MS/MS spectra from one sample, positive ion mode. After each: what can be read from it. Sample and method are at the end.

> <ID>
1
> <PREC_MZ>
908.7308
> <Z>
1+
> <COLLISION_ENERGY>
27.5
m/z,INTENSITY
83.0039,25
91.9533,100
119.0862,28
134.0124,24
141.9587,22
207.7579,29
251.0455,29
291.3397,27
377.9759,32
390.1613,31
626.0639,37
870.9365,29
Best ion formula, uncertain: C57H98NO7+. Another ion of the same compound would help confirm this. Much of the strong signal is not assigned to this ion. RT 985 s.

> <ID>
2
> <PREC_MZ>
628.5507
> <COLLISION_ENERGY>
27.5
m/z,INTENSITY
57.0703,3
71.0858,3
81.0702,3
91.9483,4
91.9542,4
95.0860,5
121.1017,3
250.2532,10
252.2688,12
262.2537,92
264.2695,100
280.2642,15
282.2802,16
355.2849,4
Unassigned. The spectrum may be mixed. RT 914 s.

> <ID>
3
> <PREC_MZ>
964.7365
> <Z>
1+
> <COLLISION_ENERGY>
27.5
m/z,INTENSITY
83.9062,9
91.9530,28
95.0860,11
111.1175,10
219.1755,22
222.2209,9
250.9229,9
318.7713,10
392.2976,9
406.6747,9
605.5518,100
By mass alone: 111.1175 C8H15+, 95.0860 C7H11+. RT 962 s.

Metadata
Instrument: Thermo Q Exactive Orbitrap
Run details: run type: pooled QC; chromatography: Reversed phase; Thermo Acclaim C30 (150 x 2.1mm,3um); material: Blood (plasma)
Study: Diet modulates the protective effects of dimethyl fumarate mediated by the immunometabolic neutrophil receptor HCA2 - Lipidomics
